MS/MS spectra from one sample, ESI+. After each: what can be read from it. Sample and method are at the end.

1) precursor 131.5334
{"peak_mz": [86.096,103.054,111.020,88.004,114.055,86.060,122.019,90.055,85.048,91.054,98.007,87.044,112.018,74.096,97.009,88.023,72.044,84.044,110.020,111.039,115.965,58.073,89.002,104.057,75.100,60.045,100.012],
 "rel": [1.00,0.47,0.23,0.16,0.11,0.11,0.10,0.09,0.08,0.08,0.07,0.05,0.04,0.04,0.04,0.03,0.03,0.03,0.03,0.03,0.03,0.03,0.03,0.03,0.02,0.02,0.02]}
No annotation. Observed at 6.0 min.

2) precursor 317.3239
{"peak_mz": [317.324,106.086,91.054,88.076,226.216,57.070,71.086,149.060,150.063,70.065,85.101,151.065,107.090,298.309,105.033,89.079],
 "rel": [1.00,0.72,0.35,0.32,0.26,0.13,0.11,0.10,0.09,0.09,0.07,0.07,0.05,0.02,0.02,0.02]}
By mass alone: 106.086 C4H12NO2+, 91.054 C7H7+, 88.076 C4H10NO+, 85.101 C6H13+, 71.086 C5H11+, 70.065 C4H8N+, 57.070 C4H9+. Observed at 6.0 min.

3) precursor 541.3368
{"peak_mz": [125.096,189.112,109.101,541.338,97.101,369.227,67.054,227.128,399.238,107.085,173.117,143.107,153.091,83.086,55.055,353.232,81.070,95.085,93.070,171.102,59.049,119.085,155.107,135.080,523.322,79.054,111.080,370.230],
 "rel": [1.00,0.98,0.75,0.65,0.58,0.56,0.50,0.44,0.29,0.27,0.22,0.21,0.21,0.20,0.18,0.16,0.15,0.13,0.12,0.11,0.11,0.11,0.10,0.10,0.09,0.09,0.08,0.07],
 "annotation": ["C8H13O+","C9H17O4+","C8H13+","precursor","C7H13+","C20H33O6+","C5H7+","C12H19O4+","C21H35O7+","C8H11+","C9H17O3+","C8H15O2+","C9H13O2+","C6H11+","C4H7+","C20H33O5+","C6H9+","C7H11+","C7H9+","C9H15O3+","C3H7O+","C9H11+","C9H15O2+","C9H11O+","","C6H7+","C7H11O+",""]}
Ion formula probably C29H49O9+. This scan alone may not settle the call. Observed at 6.0 min.

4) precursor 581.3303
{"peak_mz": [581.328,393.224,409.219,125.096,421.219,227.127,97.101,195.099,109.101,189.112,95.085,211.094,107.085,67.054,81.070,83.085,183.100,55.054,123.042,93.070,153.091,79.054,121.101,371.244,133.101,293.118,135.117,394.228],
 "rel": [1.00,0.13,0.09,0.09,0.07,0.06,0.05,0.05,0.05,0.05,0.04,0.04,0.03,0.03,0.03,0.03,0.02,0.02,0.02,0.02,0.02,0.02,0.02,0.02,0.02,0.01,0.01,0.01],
 "annotation": ["precursor","C20H34NaO6+","C20H34NaO7+","C8H13O+","C21H34NaO7+","C12H19O4+","C7H13+","C9H16NaO3+","C8H13+","C9H17O4+","C7H11+","C9H16NaO4+","C8H11+","C5H7+","C6H9+","C6H11+","C8H16NaO3+","C4H7+","C5H8NaO2+","C7H9+","C9H13O2+","C6H7+","C9H13+","C20H35O6+","C10H13+","C19H17O3+","C10H15+",""]}
Ion formula probably C29H50NaO10+. Observed at 6.1 min.

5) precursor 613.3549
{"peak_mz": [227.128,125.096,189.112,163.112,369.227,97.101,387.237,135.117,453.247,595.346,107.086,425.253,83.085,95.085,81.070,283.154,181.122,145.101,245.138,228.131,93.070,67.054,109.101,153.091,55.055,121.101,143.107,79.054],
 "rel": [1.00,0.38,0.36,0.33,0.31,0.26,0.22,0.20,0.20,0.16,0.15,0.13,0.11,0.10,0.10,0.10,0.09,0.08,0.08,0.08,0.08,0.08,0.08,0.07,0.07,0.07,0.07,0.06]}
By mass alone: 163.112 C11H15O+, 145.101 C11H13+, 143.107 C8H15O2+, 135.117 C10H15+, 125.096 C8H13O+, 121.101 C9H13+, 109.101 C8H13+, 107.086 C8H11+, 97.101 C7H13+, 95.085 C7H11+, 93.070 C7H9+, 83.085 C6H11+, 81.070 C6H9+, 79.054 C6H7+, 67.054 C5H7+, 55.055 C4H7+. Ranked ion formulas (unconfirmed): C30H54NaO11+, score 0.17. Observed at 6.1 min.

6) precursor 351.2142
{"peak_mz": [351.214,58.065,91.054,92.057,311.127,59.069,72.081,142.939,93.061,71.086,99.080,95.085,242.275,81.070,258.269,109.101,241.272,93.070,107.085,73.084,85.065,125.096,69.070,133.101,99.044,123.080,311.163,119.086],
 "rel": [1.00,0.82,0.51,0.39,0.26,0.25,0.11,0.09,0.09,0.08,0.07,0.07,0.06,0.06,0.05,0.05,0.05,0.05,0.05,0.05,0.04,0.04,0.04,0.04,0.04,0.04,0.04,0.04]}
Ion formula probably C18H32NaO5+. This scan alone may not settle the call. Observed at 6.1 min.

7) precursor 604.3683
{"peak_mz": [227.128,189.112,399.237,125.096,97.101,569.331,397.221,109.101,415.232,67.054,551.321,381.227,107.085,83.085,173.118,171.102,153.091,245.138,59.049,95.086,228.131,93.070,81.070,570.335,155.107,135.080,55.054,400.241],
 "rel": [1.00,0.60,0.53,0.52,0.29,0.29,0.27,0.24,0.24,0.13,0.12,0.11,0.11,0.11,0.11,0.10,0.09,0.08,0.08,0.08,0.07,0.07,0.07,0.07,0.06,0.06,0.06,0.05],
 "annotation": ["C12H19O4+","C9H17O4+","C21H35O7+","C8H13O+","C7H13+","C30H49O10+ (loss of H2O + NH3)","C21H33O7+","C8H13+","C21H35O8+","C5H7+","C30H47O9+ (loss of 2 H2O + NH3)","C21H33O6+","C8H11+","C6H11+","C9H17O3+","C9H15O3+","C9H13O2+","C12H21O5+","C3H7O+","C7H11+","","C7H9+","C6H9+","","C9H15O2+","C9H11O+","C4H7+",""]}
Ion formula probably C30H54NO11+. Observed at 6.1 min.

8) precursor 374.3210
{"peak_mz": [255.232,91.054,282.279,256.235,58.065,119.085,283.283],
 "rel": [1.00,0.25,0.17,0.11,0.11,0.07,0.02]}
By mass alone: 119.085 C9H11+, 91.054 C7H7+, 58.065 C3H8N+. Observed at 6.1 min.

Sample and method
Source given for the study: built environment
Mass spectrometer: Q Exactive
Sample metadata: extract: 50% ethanol; setting: teaching building; surface location: water_fountain; method: C18 positive ESI Q Exactive Plus; material: metal surface swab
Study: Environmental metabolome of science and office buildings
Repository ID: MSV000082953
